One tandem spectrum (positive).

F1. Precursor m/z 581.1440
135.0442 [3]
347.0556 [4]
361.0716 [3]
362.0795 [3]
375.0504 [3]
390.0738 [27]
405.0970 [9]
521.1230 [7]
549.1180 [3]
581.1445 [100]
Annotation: Precursor loses CH4O to 549.1180, C2H4O2 to 521.1230. Formula candidates: C33H25O10+ (89% of fragment height). The first would be C33H24O10 as [M+H]+. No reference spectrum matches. CE 27.5.

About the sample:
Source given for the study: Amorpha fruticosa
Mass spectrometer: Q Exactive
Dataset: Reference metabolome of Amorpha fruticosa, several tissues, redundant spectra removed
